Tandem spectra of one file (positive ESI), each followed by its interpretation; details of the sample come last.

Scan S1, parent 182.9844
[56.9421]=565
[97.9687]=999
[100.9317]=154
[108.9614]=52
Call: Likely iron adduct ion: FeC5H7N2O2+. Eluted at 1.0 min.

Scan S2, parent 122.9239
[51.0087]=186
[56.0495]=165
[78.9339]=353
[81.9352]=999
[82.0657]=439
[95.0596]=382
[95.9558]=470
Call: Precursor loses CO2 to 78.9339. Eluted at 1.1 min.

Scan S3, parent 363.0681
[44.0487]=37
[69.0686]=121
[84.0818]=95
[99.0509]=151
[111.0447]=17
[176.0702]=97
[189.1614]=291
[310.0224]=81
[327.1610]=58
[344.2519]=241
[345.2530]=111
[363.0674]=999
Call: Fragments with one fitting formula: 111.0447 C6H7O2+, 84.0818 C5H10N+, 44.0487 C2H6N+. Commonly read as 84.0818 (lysine or pipecolate immonium), though other structures fit. Eluted at 1.1 min.

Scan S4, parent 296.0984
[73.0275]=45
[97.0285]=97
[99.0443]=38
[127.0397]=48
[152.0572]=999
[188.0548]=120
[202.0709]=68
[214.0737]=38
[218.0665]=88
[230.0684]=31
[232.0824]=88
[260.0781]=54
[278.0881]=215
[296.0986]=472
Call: Likely formula C11H13N5O5 ([M+H]+, ion C11H14N5O5+). Eluted at 1.1 min.
Peak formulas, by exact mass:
m/z 97.0285 C5H5O2+
m/z 127.0397 C6H7O3+
m/z 152.0572 C5H6N5O+
m/z 188.0548 C7H10NO5+
m/z 202.0709 C8H12NO5+ (loss of C3H2N4)
m/z 218.0665 C9H8N5O2+ (loss of C2H6O3)
m/z 232.0824 C10H10N5O2+ (loss of CH2O2 + H2O)
m/z 260.0781 C11H10N5O3+ (loss of 2 H2O)
m/z 278.0881 C11H12N5O4+ (loss of H2O)
m/z 296.0986 C11H14N5O5+ precursor

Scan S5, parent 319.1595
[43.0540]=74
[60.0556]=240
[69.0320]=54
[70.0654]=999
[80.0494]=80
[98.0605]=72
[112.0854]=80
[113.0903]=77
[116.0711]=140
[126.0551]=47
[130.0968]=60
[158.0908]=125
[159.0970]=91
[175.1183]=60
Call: Fragments with one fitting formula: 130.0968 C5H12N3O+, 116.0711 C5H10NO2+, 80.0494 C5H6N+, 70.0654 C4H8N+, 43.0540 C3H7+. Commonly read as 70.0654 (proline immonium), though other structures fit. Eluted at 1.1 min.

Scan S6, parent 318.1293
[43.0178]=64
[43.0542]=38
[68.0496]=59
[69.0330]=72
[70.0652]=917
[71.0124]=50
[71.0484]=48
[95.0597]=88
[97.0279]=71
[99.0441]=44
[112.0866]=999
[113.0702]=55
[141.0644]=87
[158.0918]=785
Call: Candidate ion formulas, none certain: C12H20N3O7+, score 0.54. The first would be C12H19N3O7 as [M+H]+. Assuming C12H20N3O7+: fragments: 158.0918 C6H12N3O2+, 113.0702 C5H9N2O+, 112.0866 C5H10N3+, 99.0441 C5H7O2+, 97.0279 C5H5O2+, 95.0597 C5H7N2+, 71.0484 C4H7O+, 71.0124 C3H3O2+, 70.0652 C4H8N+, 69.0330 C4H5O+, 68.0496 C4H6N+, 43.0178 C2H3O+. Eluted at 1.2 min.

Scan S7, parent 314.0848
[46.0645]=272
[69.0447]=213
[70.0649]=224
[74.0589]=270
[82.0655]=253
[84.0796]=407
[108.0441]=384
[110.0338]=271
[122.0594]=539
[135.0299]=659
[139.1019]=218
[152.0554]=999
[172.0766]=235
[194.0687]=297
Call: Fragments with one fitting formula: 82.0655 C5H8N+, 70.0649 C4H8N+, 69.0447 C3H5N2+, 46.0645 C2H8N+. Commonly read as 70.0649 (proline immonium), though other structures fit. Eluted at 1.2 min.

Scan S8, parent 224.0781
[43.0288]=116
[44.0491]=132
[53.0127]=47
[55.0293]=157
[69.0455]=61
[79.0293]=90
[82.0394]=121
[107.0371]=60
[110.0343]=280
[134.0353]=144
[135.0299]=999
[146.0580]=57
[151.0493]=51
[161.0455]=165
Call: Candidate ion formulas, none certain: C8H10N5O3+, score 0.71. The first would be C8H9N5O3 as [M+H]+. Assuming C8H10N5O3+: assigned ions: 161.0455 C7H5N4O+, 135.0299 C5H3N4O+, 134.0353 C6H4N3O+, 110.0343 C4H4N3O+, 82.0394 C3H4N3+, 79.0293 C4H3N2+, 69.0455 C3H5N2+, 55.0293 C2H3N2+, 53.0127 C2HN2+, 44.0491 C2H6N+. Eluted at 1.3 min.

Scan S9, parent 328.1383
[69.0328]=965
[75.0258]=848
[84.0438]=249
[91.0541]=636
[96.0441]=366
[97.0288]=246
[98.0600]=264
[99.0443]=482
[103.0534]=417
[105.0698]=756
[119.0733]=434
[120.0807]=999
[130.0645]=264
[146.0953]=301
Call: Likely formula C15H21NO7 ([M+H]+, ion C15H22NO7+). Eluted at 1.5 min.
Peak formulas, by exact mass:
m/z 69.0328 C4H5O+
m/z 84.0438 C4H6NO+
m/z 91.0541 C7H7+
m/z 96.0441 C5H6NO+
m/z 97.0288 C5H5O2+
m/z 98.0600 C5H8NO+
m/z 99.0443 C5H7O2+
m/z 103.0534 C8H7+
m/z 105.0698 C8H9+
m/z 119.0733 C8H9N+•
m/z 120.0807 C8H10N+
m/z 130.0645 C9H8N+
Ranked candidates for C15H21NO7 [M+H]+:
NC(Cc1ccccc1)C(=O)OCC1OC(O)C(O)C(O)C1O: 0.14
NC(Cc1ccccc1)C(=O)OC1C(O)C(O)OC(CO)C1O: 0.05
NC(Cc1ccccc1)C(=O)OC1C(O)OC(CO)C(O)C1O: 0.04
none of these: 0.77

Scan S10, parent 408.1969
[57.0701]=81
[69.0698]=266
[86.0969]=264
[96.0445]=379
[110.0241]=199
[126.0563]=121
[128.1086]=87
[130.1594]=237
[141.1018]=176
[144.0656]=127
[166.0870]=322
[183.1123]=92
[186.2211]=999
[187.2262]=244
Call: Fragments with one fitting formula: 144.0656 C6H10NO3+, 130.1594 C8H20N+, 110.0241 C5H4NO2+, 86.0969 C5H12N+, 69.0698 C5H9+, 57.0701 C4H9+. Commonly read as 86.0969 (leucine or isoleucine immonium), though other structures fit. Candidate ion formulas, none certain: C16H30N3O9+, score 0.09. Eluted at 1.5 min.

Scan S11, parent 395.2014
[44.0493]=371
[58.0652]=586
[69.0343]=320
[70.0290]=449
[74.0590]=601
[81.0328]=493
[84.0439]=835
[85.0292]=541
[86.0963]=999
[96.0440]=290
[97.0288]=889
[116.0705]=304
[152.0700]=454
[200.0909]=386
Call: Likely formula C16H30N2O9 ([M+H]+, ion C16H31N2O9+). A better scan would help confirm this. Eluted at 1.7 min.
Peak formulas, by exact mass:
m/z 44.0493 C2H6N+
m/z 58.0652 C3H8N+
m/z 69.0343 C4H5O+
m/z 70.0290 C3H4NO+
m/z 81.0328 C5H5O+
m/z 84.0439 C4H6NO+
m/z 85.0292 C4H5O2+
m/z 86.0963 C5H12N+
m/z 96.0440 C5H6NO+
m/z 97.0288 C5H5O2+
m/z 116.0705 C5H10NO2+
m/z 152.0700 C8H10NO2+
m/z 200.0909 C9H14NO4+

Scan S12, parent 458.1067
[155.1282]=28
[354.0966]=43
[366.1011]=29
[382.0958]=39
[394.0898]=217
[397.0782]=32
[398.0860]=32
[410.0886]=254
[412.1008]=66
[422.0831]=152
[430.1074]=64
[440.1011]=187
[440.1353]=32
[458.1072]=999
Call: Ion formula probably C22H20NO10+. Eluted at 1.7 min.
Peak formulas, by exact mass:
m/z 354.0966 C19H16NO6+
m/z 394.0898 C18H18O10+•
m/z 397.0782 C20H15NO8+•
m/z 398.0860 C20H16NO8+ (loss of C2H4O2)
m/z 410.0886 C21H16NO8+ (loss of CH4O2)
m/z 412.1008 C21H18NO8+ (loss of CH2O2)
m/z 440.1011 C22H18NO9+ (loss of H2O)
m/z 458.1072 C22H20NO10+ precursor

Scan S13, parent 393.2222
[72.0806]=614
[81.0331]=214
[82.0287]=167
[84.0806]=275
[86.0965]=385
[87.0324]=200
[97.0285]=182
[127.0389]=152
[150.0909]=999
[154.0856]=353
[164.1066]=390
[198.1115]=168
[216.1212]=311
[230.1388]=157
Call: Ion formula probably C17H33N2O8+. Eluted at 1.8 min.
Peak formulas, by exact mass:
m/z 72.0806 C4H10N+
m/z 81.0331 C5H5O+
m/z 82.0287 C4H4NO+
m/z 84.0806 C5H10N+
m/z 86.0965 C5H12N+
m/z 97.0285 C5H5O2+
m/z 127.0389 C6H7O3+
m/z 150.0909 C9H12NO+
m/z 154.0856 C8H12NO2+
m/z 164.1066 C10H14NO+
m/z 198.1115 C10H16NO3+
m/z 230.1388 C11H20NO4+

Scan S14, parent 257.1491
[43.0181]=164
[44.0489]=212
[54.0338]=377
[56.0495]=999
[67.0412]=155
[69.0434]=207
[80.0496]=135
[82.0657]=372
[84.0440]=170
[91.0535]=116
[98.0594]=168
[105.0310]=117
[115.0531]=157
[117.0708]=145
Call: Likely formula C12H20N2O4 ([M+H]+, ion C12H21N2O4+). Eluted at 1.9 min.
Peak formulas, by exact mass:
m/z 43.0181 C2H3O+
m/z 44.0489 C2H6N+
m/z 54.0338 C3H4N+
m/z 56.0495 C3H6N+
m/z 80.0496 C5H6N+
m/z 82.0657 C5H8N+
m/z 84.0440 C4H6NO+
m/z 91.0535 C7H7+
m/z 98.0594 C5H8NO+
m/z 117.0708 C9H9+

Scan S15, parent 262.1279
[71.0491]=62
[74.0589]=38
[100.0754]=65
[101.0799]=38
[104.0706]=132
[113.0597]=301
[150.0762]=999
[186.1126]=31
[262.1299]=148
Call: Likely formula C11H19NO6 ([M+H]+, ion C11H20NO6+). A better scan would help confirm this. Eluted at 1.9 min.
Peak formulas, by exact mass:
m/z 71.0491 C4H7O+
m/z 100.0754 C5H10NO+
m/z 104.0706 C4H10NO2+
m/z 113.0597 C6H9O2+
m/z 150.0762 C5H12NO4+
m/z 262.1299 C11H20NO6+ precursor
Ranked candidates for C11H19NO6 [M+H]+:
CC(=CC(=O)N(O)CCCC(O)C(=O)O)CCO (in silico): 0.15
none of these: 0.85

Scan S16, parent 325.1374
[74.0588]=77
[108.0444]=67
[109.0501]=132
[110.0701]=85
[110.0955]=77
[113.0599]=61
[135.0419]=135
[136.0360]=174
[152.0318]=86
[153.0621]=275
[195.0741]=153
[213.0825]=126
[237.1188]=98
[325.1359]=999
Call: Ion formula probably C13H22N2NaO6+. A better scan would help confirm this. Eluted at 2.0 min.
Peak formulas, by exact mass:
m/z 108.0444 C6H6NO+
m/z 109.0501 C3H9O4+
m/z 110.0955 C7H12N+
m/z 113.0599 C6H9O2+
m/z 135.0419 C6H8NaO2+
m/z 136.0360 C5H7NNaO2+
m/z 152.0318 C5H7NNaO3+
m/z 195.0741 C7H12N2NaO3+
m/z 325.1359 C13H22N2NaO6+ precursor

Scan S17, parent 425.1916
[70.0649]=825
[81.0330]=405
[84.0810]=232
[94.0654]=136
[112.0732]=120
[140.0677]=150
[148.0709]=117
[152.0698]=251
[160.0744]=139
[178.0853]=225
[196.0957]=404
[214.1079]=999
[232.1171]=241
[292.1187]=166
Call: Likely formula C20H28N2O8 ([M+H]+, ion C20H29N2O8+). Likely class: Carboxylic acids and derivatives. A better scan would help confirm this. Eluted at 2.1 min.
Peak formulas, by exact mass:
m/z 70.0649 C4H8N+
m/z 81.0330 C5H5O+
m/z 84.0810 C5H10N+
m/z 94.0654 C6H8N+
m/z 152.0698 C8H10NO2+
m/z 178.0853 C10H12NO2+
m/z 196.0957 C10H14NO3+
m/z 214.1079 C10H16NO4+
m/z 232.1171 C10H18NO5+
m/z 292.1187 C15H18NO5+
Ranked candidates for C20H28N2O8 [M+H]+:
O=C(O)C(Cc1ccccc1)NC(=O)C1CCCN1CC(=O)C(O)C(O)C(O)CO (in silico): 0.09
O=C(O)C(Cc1ccccc1)NC(=O)C1CCCN1CC1(O)OC(CO)C(O)C1O (in silico): 0.08
none of these: 0.83

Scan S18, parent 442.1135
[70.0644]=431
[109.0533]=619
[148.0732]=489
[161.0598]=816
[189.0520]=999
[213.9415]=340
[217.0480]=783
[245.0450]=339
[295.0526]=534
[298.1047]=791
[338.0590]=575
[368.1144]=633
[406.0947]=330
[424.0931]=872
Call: Likely formula C22H19NO9 ([M+H]+, ion C22H20NO9+). A better scan would help confirm this. Eluted at 2.1 min.
Peak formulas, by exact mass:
m/z 70.0644 C4H8N+
m/z 109.0533 C6H7NO+•
m/z 161.0598 C10H9O2+
m/z 245.0450 C13H9O5+
m/z 368.1144 C20H18NO6+ (loss of C2H2O3)
m/z 406.0947 C22H16NO7+ (loss of 2 H2O)

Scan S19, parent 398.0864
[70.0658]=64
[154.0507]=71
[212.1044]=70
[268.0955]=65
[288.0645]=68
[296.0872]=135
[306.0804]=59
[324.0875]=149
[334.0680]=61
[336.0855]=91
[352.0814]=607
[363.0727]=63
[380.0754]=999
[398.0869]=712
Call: Ion formula probably C20H16NO8+. Eluted at 2.1 min.
Peak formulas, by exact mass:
m/z 70.0658 C4H8N+
m/z 154.0507 C7H8NO3+
m/z 268.0955 C16H14NO3+
m/z 288.0645 C18H10NO3+
m/z 324.0875 C18H14NO5+ (loss of C2H2O3)
m/z 336.0855 C19H14NO5+ (loss of CH2O3)
m/z 352.0814 C19H14NO6+ (loss of CH2O2)
m/z 380.0754 C20H14NO7+ (loss of H2O)
m/z 398.0869 C20H16NO8+ precursor

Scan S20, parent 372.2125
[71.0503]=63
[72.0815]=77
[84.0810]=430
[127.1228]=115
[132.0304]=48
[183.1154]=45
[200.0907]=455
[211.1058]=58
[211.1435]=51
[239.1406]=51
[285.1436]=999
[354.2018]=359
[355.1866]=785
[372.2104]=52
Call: Likely formula C17H29N3O6 ([M+H]+, ion C17H30N3O6+). Likely class: Carboxylic acids and derivatives. Eluted at 2.1 min.
Peak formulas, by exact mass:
m/z 71.0503 C4H7O+
m/z 72.0815 C4H10N+
m/z 84.0810 C5H10N+
m/z 127.1228 C7H15N2+
m/z 132.0304 C4H6NO4+
m/z 200.0907 C9H14NO4+
m/z 211.1435 C11H19N2O2+
m/z 239.1406 C12H19N2O3+
m/z 285.1436 C13H21N2O5+ (loss of C4H9NO)
m/z 354.2018 C17H28N3O5+ (loss of H2O)
m/z 355.1866 C17H27N2O6+ (loss of NH3)
m/z 372.2104 C17H30N3O6+ precursor

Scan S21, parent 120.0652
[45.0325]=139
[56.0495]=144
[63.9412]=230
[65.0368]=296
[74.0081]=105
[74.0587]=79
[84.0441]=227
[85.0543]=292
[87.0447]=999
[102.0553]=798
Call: Ion formula C4H10NO3+; adduct and structure open. May be an in-source fragment. Eluted at 2.2 min.

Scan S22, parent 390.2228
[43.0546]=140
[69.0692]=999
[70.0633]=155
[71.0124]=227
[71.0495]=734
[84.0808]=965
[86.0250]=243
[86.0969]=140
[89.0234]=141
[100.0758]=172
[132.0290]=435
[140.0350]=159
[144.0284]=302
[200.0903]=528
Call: Ion formula probably C17H32N3O7+. Eluted at 2.2 min.
Peak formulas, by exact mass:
m/z 43.0546 C3H7+
m/z 69.0692 C5H9+
m/z 71.0124 C3H3O2+
m/z 71.0495 C4H7O+
m/z 84.0808 C5H10N+
m/z 86.0969 C5H12N+
m/z 89.0234 C3H5O3+
m/z 100.0758 C5H10NO+
m/z 132.0290 C4H6NO4+
m/z 140.0350 C6H6NO3+
m/z 144.0284 C5H6NO4+

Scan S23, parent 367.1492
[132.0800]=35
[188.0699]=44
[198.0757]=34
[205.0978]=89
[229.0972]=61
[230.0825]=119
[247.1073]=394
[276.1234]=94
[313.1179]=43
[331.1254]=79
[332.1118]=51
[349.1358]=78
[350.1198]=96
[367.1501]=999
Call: [M+H]+ of C17H22N2O7; best candidate, uncertain: Tryptophan 2-C-mannoside, NC(Cc1c(C2OC(CO)C(O)C(O)C2O)[nH]c2ccccc12)C(=O)O. Likely class: Indoles and derivatives. Eluted at 2.2 min.
Peak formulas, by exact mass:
m/z 132.0800 C9H10N+
m/z 188.0699 C11H10NO2+
m/z 198.0757 C9H12NO4+
m/z 205.0978 C11H13N2O2+
m/z 229.0972 C13H13N2O2+
m/z 230.0825 C13H12NO3+
m/z 247.1073 C13H15N2O3+
m/z 276.1234 C15H18NO4+ (loss of C2H5NO3)
m/z 313.1179 C17H17N2O4+ (loss of 3 H2O)
m/z 332.1118 C17H18NO6+ (loss of H2O + NH3)
m/z 367.1501 C17H23N2O7+ precursor
Ranked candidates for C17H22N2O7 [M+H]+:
Tryptophan 2-C-mannoside, NC(Cc1c(C2OC(CO)C(O)C(O)C2O)[nH]c2ccccc12)C(=O)O: 0.54
1-beta-D-Glucopyranosyl-L-tryptophan, NC(Cc1cn(C2OC(CO)C(O)C(O)C2O)c2ccccc12)C(=O)O: 0.05
O=C(O)C1Cc2c([nH]c3ccccc23)C(C(O)C(O)C(O)C(O)CO)N1: 0.05
none of these: 0.36

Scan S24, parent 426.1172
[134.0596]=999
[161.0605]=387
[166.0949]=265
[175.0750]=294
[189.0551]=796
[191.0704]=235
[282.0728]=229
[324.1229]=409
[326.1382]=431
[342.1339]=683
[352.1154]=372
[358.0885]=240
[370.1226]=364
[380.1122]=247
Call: Ion formula probably C22H20NO8+. A better scan would help confirm this. Eluted at 2.4 min.
Peak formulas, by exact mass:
m/z 134.0596 C8H8NO+
m/z 161.0605 C10H9O2+
m/z 175.0750 C11H11O2+
m/z 189.0551 C11H9O3+
m/z 191.0704 C11H11O3+
m/z 282.0728 C13H14O7+•
m/z 324.1229 C19H18NO4+
m/z 326.1382 C19H20NO4+ (loss of C3O4)
m/z 342.1339 C19H20NO5+ (loss of C3O3)
m/z 380.1122 C21H18NO6+ (loss of CH2O2)

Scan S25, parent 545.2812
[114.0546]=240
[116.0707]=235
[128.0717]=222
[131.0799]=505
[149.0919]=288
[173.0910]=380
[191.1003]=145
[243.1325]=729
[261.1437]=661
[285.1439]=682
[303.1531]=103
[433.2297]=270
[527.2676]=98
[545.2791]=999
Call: Ion formula probably C24H41N4O10+. Eluted at 2.5 min.
Peak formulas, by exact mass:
m/z 114.0546 C5H8NO2+
m/z 116.0707 C5H10NO2+
m/z 128.0717 C6H10NO2+
m/z 149.0919 C5H13N2O3+
m/z 261.1437 C11H21N2O5+
m/z 285.1439 C13H21N2O5+
m/z 303.1531 C8H23N4O8+
m/z 433.2297 C18H33N4O8+
m/z 545.2791 C24H41N4O10+ precursor

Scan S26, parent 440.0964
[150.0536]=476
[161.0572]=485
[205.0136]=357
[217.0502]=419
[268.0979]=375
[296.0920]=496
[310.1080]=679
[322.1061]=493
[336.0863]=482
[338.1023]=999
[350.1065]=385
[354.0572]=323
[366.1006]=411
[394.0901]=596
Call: No annotation. Eluted at 2.5 min.

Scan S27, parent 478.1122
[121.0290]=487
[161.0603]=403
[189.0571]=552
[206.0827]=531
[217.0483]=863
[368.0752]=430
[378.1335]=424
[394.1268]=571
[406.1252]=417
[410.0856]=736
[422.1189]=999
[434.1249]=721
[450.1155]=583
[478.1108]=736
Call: Precursor loses CO2 to 434.1249. Eluted at 2.5 min.

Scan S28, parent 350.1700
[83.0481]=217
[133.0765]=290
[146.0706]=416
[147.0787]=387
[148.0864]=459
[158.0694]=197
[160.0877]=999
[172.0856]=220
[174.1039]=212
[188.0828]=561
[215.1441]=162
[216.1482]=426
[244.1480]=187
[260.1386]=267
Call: Likely formula C17H23N3O5 ([M+H]+, ion C17H24N3O5+). A better scan would help confirm this. Eluted at 2.7 min.
Peak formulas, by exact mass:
m/z 133.0765 C8H9N2+
m/z 146.0706 C8H8N3+
m/z 147.0787 C8H9N3+•
m/z 148.0864 C8H10N3+
m/z 160.0877 C9H10N3+
m/z 188.0828 C10H10N3O+
m/z 215.1441 C15H19O+
m/z 260.1386 C14H18N3O2+ (loss of C3H6O3)

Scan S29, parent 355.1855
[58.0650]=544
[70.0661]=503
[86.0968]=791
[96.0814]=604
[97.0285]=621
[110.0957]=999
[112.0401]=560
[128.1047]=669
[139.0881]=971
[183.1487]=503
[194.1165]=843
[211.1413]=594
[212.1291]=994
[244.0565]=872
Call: Ion formula probably C17H27N2O6+. A better scan would help confirm this. Eluted at 2.7 min.
Peak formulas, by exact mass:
m/z 58.0650 C3H8N+
m/z 70.0661 C4H8N+
m/z 86.0968 C5H12N+
m/z 96.0814 C6H10N+
m/z 97.0285 C5H5O2+
m/z 110.0957 C7H12N+
m/z 112.0401 C5H6NO2+
m/z 183.1487 C10H19N2O+
m/z 194.1165 C11H16NO2+
m/z 212.1291 C11H18NO3+
Ranked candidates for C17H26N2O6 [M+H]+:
CC(C)CC1C(=O)N2CCCC2C2(O)OC(C(=O)O)(C(C)C)C(=O)N12: 0.14
CC(C)CC(C(=O)O)N1CC2OC(C(=O)N3CCCCC3)C(O2)C1=O: 0.05
none of these: 0.81

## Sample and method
Source: Penicillium atrosanguineum
Instrument: 6545 Q-TOF LC/MS
Preparation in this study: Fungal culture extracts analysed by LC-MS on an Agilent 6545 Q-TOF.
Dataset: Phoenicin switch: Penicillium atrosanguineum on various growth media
